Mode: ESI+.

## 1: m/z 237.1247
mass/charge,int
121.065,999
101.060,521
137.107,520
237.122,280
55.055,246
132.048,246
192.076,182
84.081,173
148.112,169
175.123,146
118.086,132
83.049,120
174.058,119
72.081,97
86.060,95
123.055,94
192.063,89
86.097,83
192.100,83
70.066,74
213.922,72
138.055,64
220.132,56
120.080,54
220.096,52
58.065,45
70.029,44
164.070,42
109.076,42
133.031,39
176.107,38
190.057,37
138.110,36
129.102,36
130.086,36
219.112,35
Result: Ion C12H17N2O3+, likely [M+H]+ of C12H16N2O3; structure open. Retention 46 s.

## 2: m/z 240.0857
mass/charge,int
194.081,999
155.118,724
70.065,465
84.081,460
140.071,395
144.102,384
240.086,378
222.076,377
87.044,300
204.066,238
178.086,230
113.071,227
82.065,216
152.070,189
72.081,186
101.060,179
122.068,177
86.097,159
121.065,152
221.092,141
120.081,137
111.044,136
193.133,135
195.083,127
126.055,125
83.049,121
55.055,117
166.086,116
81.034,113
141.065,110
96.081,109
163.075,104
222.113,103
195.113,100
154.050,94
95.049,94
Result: Losses from the precursor: H2O to 222.076, 2 H2O to 204.066, CH2O2 to 194.081, C5H7NO3 to 111.044. Tentative composition C11H14NO5+. Retention 47 s.

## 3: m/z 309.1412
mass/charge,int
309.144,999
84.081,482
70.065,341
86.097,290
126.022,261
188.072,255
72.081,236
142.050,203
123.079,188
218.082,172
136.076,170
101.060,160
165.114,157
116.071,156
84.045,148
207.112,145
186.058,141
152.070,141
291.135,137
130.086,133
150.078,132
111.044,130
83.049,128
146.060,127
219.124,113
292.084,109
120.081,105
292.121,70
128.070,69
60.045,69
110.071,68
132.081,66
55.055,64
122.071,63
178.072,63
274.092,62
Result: Tentative composition C13H22N2NaO5+. Another ion of the same compound would help confirm this. Retention 47 s.

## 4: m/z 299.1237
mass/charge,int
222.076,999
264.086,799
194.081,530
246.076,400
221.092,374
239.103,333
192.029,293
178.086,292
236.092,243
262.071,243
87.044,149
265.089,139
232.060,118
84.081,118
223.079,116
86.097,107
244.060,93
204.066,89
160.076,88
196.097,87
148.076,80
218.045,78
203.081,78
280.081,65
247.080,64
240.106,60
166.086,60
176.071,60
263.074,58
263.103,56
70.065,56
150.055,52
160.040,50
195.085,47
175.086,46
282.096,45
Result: Losses from the precursor: H2O + NH3 to 264.086, C2H4O2 to 239.103. Tentative composition C13H19N2O6+. A better scan would help confirm this. Retention 47 s.

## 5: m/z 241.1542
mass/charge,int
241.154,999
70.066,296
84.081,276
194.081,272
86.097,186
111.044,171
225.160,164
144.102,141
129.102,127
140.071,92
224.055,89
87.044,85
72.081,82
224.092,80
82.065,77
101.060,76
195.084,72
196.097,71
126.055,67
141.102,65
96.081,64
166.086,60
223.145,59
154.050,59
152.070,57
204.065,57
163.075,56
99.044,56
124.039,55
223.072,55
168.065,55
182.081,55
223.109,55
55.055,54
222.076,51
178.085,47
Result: Losses from the precursor: H2O to 223.145, C2H7N to 196.097, C3H9N to 182.081. Tentative composition C12H21N2O3+. Retention 48 s.

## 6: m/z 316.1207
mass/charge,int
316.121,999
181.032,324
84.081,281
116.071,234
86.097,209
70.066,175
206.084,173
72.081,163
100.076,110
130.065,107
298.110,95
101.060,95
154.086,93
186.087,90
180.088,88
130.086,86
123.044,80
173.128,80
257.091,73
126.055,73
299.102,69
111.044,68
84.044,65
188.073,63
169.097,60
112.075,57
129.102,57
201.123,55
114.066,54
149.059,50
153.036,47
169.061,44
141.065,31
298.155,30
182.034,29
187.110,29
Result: Losses from the precursor: H2O to 298.110. Small ions: 116.071 C5H10NO2+, 86.097 C5H12N+, 84.081 C5H10N+, 72.081 C4H10N+, 70.066 C4H8N+. Often a marker: 86.097 (leucine or isoleucine immonium), 84.081 (lysine or pipecolate immonium), 70.066 (proline immonium); isomers are possible. Tentative formulas, best first: C14H22NO5S+, score 0.53. The first would be C14H21NO5S as [M+H]+. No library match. Retention 48 s.

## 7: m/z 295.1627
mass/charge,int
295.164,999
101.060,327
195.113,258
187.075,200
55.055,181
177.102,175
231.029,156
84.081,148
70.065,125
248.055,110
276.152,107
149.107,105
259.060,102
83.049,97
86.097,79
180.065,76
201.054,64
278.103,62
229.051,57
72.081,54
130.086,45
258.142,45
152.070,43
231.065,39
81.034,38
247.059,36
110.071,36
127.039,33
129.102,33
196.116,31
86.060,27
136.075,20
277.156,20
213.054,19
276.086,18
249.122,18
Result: Tentative formulas, best first: C15H23N2O4+, score 0.60. The first would be C15H22N2O4 as [M+H]+. If C15H23N2O4+: fragments: 195.113 C10H15N2O2+, 187.075 C12H11O2+, 101.060 C5H9O2+, 55.055 C4H7+. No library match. Retention 48 s.

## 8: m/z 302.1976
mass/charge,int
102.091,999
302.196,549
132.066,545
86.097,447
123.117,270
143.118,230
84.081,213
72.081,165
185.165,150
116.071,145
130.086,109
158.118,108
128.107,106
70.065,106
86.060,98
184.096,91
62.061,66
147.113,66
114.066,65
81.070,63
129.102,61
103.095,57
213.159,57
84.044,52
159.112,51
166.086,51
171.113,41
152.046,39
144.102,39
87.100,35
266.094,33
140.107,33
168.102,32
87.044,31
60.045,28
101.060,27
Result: Tentative composition C15H28NO5+. A better scan would help confirm this. Retention 49 s.
Possible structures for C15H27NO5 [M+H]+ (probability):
  CC1(C)CC(OC(=O)CCC(=O)O)CC(C)(C)N1CCO: 44%
  other: 56%

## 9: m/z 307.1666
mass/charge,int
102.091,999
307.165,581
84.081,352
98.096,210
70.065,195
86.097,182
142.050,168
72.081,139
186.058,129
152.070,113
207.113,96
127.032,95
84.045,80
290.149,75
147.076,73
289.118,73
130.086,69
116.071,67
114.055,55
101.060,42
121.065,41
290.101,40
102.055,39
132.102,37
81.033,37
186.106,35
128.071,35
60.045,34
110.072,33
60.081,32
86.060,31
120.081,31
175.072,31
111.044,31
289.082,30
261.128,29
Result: Tentative composition C16H23N2O4+. A better scan would help confirm this. Retention 49 s.

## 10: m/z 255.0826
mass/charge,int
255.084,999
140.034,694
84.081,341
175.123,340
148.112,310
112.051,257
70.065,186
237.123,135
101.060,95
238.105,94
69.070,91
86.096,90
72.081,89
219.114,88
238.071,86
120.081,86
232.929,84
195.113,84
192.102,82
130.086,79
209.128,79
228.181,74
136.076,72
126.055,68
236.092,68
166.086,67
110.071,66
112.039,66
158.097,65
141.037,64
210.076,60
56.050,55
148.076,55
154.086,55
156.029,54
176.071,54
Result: Small ions: 69.070 C5H9+. Formula: undetermined. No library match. Retention 49 s.

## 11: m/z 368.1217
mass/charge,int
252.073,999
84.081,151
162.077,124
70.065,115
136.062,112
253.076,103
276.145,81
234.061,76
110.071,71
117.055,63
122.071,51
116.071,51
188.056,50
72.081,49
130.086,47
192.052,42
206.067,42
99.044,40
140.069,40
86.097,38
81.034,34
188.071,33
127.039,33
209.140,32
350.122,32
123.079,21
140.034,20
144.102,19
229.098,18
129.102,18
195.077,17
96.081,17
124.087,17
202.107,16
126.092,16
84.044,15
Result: Ion C14H18N5O7+, likely [M+H]+ of C14H17N5O7; structure open. A better scan would help confirm this. Retention 49 s.
Possible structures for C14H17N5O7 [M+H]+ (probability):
  O=C(O)CC(Nc1ncnc2c1ncn2C1CC(O)C(CO)O1)C(=O)O (in silico): 16%
  other: 84%

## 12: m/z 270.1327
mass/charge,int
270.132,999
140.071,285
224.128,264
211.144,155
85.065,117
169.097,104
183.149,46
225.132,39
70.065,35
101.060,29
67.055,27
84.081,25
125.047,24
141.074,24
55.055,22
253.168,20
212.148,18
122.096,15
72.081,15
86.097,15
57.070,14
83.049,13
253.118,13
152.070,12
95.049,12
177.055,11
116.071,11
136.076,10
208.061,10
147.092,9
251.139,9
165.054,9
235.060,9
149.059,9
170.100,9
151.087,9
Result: Losses from the precursor: CH2O2 to 224.128. Tentative composition C13H20NO5+. Another ion of the same compound would help confirm this. Retention 50 s.

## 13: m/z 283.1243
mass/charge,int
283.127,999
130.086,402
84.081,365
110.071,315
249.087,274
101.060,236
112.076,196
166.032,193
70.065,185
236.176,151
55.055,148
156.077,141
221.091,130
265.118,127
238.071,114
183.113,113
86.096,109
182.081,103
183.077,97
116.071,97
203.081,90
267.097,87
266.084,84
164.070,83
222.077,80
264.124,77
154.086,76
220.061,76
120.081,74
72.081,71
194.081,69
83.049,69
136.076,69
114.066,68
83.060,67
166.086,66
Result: Small ions: 116.071 C5H10NO2+, 86.096 C5H12N+, 84.081 C5H10N+, 70.065 C4H8N+, 55.055 C4H7+. Often a marker: 86.096 (leucine or isoleucine immonium), 84.081 (lysine or pipecolate immonium), 70.065 (proline immonium); isomers are possible. Tentative formulas, best first: C8H19N4O7+, score 0.11. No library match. Retention 51 s.

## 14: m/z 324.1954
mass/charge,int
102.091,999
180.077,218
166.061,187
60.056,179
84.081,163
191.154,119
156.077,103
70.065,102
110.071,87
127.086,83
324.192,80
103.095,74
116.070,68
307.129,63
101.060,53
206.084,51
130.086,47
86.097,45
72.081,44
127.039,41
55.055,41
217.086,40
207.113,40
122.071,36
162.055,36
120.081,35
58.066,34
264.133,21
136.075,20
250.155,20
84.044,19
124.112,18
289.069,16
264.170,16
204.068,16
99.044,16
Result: Small ions: 116.070 C5H10NO2+, 84.081 C5H10N+, 70.065 C4H8N+. Often a marker: 84.081 (lysine or pipecolate immonium); isomers are possible. Formula: undetermined. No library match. Retention 51 s.

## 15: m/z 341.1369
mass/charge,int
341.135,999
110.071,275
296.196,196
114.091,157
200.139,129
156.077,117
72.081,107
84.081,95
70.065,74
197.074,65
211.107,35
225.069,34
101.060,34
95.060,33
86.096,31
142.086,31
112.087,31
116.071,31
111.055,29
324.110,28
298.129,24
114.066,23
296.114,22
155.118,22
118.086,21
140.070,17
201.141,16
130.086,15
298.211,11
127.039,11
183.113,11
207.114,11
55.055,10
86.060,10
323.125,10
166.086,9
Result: Losses from the precursor: NH3 to 324.110. Small ions: 95.060 C5H7N2+, 86.096 C5H12N+, 84.081 C5H10N+, 72.081 C4H10N+, 70.065 C4H8N+. Often a marker: 84.081 (lysine or pipecolate immonium), 70.065 (proline immonium); isomers are possible. Formula: undetermined. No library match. Retention 51 s.

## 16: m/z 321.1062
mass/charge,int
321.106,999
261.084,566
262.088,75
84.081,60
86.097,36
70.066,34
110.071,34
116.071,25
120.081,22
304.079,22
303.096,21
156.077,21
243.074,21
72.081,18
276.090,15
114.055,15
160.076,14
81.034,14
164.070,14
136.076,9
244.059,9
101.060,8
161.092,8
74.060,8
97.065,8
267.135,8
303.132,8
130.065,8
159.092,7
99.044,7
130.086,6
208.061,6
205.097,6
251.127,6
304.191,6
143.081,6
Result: Losses from the precursor: C2H4O2 to 261.084. Tentative composition C13H18N2NaO6+. Another ion of the same compound would help confirm this. Retention 52 s.

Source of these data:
Species: Mus musculus
Acquired on: Q Exactive
Study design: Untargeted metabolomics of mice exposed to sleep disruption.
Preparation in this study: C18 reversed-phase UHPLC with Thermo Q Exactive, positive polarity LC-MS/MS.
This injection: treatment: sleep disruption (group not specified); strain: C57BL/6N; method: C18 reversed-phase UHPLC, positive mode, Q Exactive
Dataset: ONR MouseStudy
